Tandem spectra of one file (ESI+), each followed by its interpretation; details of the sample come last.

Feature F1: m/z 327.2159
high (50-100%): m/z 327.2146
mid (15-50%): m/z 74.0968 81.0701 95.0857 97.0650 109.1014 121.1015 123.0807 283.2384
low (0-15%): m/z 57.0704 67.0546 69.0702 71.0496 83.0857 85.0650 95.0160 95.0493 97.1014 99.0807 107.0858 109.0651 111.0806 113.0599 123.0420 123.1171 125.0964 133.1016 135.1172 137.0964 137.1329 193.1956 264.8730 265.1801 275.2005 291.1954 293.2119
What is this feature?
Losses from the precursor: 2 H2O to 291.1954. Ion formula probably C18H31O5+. The call may need more than this one scan. Estimated probability 0.60. RT 256 s.

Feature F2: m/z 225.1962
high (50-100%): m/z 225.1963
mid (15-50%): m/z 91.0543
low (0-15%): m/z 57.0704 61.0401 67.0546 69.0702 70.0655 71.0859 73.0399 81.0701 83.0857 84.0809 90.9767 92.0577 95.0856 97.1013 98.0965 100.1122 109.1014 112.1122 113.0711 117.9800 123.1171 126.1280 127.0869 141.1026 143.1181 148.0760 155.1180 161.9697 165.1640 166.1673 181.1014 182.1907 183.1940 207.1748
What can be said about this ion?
Losses from the precursor: HNCO to 182.1907. C13H25N2O+; most likely C13H24N2O as [M+H]+. No structure assigned. This scan alone may not settle the call. Estimated probability 0.82. RT 257 s.

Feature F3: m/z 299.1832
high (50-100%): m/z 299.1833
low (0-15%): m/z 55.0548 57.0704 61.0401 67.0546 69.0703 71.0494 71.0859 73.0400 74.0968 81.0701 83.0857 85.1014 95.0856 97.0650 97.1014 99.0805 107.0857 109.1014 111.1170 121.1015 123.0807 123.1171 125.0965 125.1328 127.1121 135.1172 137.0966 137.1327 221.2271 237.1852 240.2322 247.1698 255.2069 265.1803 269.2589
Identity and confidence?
C14H28NaO5+; most likely C14H28O5 as [M+Na]+. No structure assigned. This ion alone may not settle the call. Estimated probability 0.75. RT 258 s.

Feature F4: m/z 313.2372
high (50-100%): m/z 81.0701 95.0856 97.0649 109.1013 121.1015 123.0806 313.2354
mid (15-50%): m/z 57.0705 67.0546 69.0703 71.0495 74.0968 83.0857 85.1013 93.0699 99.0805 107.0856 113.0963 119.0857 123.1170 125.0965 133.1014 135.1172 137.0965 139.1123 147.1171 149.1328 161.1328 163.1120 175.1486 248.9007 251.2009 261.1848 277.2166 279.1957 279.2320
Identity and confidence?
Losses from the precursor: 2 H2O to 277.2166. Fragments with one fitting formula: 109.1013 C8H13+, 95.0856 C7H11+, 81.0701 C6H9+. RT 259 s.

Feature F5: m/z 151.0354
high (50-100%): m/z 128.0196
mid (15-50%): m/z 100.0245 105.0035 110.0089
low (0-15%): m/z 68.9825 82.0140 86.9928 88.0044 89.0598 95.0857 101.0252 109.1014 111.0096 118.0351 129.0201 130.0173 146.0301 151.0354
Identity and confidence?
Likely magnesium adduct ion: MgC5H7N2O2+. Estimated probability 0.79. RT 261 s.

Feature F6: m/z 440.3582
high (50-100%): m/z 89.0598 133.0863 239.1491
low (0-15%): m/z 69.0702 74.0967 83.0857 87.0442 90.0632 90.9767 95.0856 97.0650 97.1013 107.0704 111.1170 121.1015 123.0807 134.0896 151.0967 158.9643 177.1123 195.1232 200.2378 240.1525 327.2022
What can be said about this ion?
C22H50NO7+; most likely C22H46O7 as [M+NH4]+. No structure assigned. Estimated probability 0.93. RT 261 s.
Chance of each structure for C22H46O7 [M+NH4]+: OCCCCCCCCCCCCOCCOCCOCCOCCOCCO (0.21) | CCCCCCCCCCC(O)COCCOCCOCCOCCOCCO (0.05) | other (0.74)

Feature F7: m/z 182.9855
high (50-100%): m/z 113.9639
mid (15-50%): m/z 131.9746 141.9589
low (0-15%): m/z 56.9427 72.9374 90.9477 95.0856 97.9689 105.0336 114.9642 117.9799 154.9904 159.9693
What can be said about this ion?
Likely inorganic or metal-containing ion. Estimated probability 0.80. RT 262 s.

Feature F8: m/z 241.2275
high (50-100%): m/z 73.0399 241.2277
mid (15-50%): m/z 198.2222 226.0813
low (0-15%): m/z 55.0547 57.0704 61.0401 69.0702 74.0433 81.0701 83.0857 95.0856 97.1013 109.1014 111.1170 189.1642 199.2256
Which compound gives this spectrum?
Losses from the precursor: HNCO to 198.2222. C14H29N2O+; most likely C14H28N2O as [M+H]+. No structure assigned. Estimated probability 0.89. RT 263 s.
Chance of each structure for C14H28N2O [M+H]+: 5,5-dipentyl-1,3-diazinan-2-one, CCCCCC1(CCCCC)CNC(=O)NC1 (0.08) | 4-undecylimidazolidin-2-one, CCCCCCCCCCCC1CNC(=O)N1 (0.08) | other (0.84)

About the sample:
MS platform: Q Exactive
Sample metadata: run type: blank
Project: U19 T1000 Serum Untargeted Metabolomics
